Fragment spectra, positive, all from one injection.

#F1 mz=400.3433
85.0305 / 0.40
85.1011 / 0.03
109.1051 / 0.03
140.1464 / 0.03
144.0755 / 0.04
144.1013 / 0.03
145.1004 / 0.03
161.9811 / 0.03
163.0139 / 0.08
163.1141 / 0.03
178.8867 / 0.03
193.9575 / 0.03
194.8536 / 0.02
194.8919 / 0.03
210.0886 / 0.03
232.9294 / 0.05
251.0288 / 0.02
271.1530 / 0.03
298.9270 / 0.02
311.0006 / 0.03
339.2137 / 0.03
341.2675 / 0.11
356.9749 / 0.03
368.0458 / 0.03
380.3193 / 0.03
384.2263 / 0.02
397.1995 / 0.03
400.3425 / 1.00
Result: Composition C23H46NO4+; not identified further. Observed at 4.6 min.

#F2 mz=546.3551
81.0707 / 0.04 C6H9+
85.1016 / 0.04 C6H13+
86.0952 / 0.14 C5H12N+
115.9627 / 0.05
124.9943 / 0.06
146.9822 / 0.19 C2H5NaO4P+
151.9890 / 0.05
184.0725 / 0.04
198.9953 / 0.04
240.1014 / 0.08
281.9377 / 0.06
319.1706 / 0.08
329.9864 / 0.05
341.3100 / 0.25
343.6732 / 0.06
344.0243 / 0.04
367.1639 / 0.04
384.6940 / 0.05
425.2078 / 0.04
486.3007 / 0.04
487.2797 / 0.38 C23H45NaO7P+
488.2769 / 0.07 C22H44NNaO7P+
510.5327 / 0.05
511.8710 / 0.05
525.7013 / 0.05
543.3447 / 0.16
543.8387 / 0.05
546.3558 / 1.00 precursor
Result: A weak lead: LPC 18:0, C26H54NO7P, [M+Na]+. Observed at 4.9 min.

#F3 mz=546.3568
81.0725 / 0.03
86.0961 / 0.07 C5H12N+
112.9912 / 0.04
146.9820 / 0.40 C2H5NaO4P+
164.9930 / 0.06 C2H7NaO5P+
179.0656 / 0.03
184.2320 / 0.04
185.9510 / 0.04
188.0246 / 0.04
193.0561 / 0.03
202.9838 / 0.04
240.0966 / 0.03
247.1978 / 0.04
341.3055 / 0.32 C21H41O3+
342.3091 / 0.07
342.9660 / 0.03
376.1000 / 0.04
401.3320 / 0.04
459.8018 / 0.04
461.8498 / 0.03
487.1417 / 0.04
487.2811 / 0.27 C23H45NaO7P+
488.2845 / 0.14
523.7528 / 0.03
525.9969 / 0.04
543.3399 / 0.22
543.8622 / 0.08
546.3537 / 1.00 precursor
Result: Tentative composition C26H54NNaO7P+. A better scan would help confirm this. Observed at 4.9 min.

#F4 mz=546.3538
86.0961 / 0.09 C5H12N+
104.1108 / 0.08
146.9826 / 0.36 C2H5NaO4P+
184.0738 / 0.06
197.0027 / 0.04
198.9757 / 0.03
240.1001 / 0.04
285.2786 / 0.04 C18H37O2+
293.8689 / 0.03
323.3207 / 0.03
338.1176 / 0.03
340.9063 / 0.03
341.3061 / 0.19 C21H41O3+
341.9465 / 0.03
342.3091 / 0.07
373.2015 / 0.04
442.7948 / 0.03
450.5201 / 0.03
486.2011 / 0.07
487.2012 / 0.03
487.2784 / 0.35 C23H45NaO7P+
488.2828 / 0.04
529.7621 / 0.03
536.9984 / 0.03
543.3524 / 0.08
543.8489 / 0.08
544.3538 / 0.05
546.3555 / 1.00
Result: Likely the lipid LPC 18:0 (C26H54NO7P, [M+Na]+). Observed at 4.9 min.

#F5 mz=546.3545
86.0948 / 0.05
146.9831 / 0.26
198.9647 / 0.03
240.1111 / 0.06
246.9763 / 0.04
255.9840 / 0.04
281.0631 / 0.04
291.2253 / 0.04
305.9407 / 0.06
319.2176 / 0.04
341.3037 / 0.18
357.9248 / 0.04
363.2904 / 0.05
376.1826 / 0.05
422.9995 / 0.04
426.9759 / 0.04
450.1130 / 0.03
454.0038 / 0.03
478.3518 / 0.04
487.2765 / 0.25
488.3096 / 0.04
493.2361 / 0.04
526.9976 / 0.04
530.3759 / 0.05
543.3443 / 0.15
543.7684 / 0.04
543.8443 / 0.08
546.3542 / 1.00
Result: Likely formula C26H54NO7P ([M+Na]+, ion C26H54NNaO7P+). Observed at 4.9 min.

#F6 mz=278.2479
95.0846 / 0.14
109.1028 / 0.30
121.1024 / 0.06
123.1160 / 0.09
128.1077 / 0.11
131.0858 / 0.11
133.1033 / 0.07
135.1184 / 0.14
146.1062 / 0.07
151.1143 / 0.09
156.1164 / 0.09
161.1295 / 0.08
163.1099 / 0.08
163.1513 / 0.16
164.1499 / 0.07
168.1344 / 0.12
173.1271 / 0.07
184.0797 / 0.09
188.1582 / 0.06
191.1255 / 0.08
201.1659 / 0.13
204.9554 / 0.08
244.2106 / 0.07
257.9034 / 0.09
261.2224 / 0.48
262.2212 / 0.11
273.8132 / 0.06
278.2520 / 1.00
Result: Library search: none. Formula: undetermined. Precursor loses NH3 to 261.2224. Observed at 5.0 min.

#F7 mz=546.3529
86.0949 / 0.05
104.1065 / 0.30 C5H14NO+
105.1096 / 0.02
114.0598 / 0.02
146.9823 / 0.10 C2H5NaO4P+
180.9608 / 0.02
184.0730 / 0.02
236.9594 / 0.02
265.0775 / 0.02
285.2779 / 0.02
296.9378 / 0.02
314.0701 / 0.02
324.9716 / 0.02
341.3043 / 0.18 C21H41O3+
487.1774 / 0.04
487.2793 / 0.74 C23H45NaO7P+
488.2797 / 0.16
488.3795 / 0.02
506.3624 / 0.04
513.8101 / 0.03
524.3632 / 0.02
525.8911 / 0.02
543.3431 / 0.39
543.8485 / 0.22
544.3028 / 0.02
544.3505 / 0.08
544.6882 / 0.02
546.3526 / 1.00 precursor
Result: Likely the lipid LPC 18:0 (C26H54NO7P, [M+Na]+). Observed at 5.1 min.

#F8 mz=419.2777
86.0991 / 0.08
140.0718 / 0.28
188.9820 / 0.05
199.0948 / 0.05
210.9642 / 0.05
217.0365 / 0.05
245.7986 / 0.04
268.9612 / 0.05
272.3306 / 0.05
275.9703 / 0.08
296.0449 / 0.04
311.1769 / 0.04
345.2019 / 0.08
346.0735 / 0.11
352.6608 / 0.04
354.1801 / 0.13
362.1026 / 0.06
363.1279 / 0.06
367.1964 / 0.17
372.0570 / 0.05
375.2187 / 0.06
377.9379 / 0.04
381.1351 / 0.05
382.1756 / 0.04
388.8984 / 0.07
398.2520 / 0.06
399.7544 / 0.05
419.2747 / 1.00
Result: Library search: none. Formula: undetermined. Observed at 5.1 min.

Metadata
Source: Mus musculus
Instrument: Bruker impact HD (Q-TOF)
Preparation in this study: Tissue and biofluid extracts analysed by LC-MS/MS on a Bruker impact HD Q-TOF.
Time: embryonic day 17.5
Material: serum
Treatment: saline (vehicle control)
Dataset: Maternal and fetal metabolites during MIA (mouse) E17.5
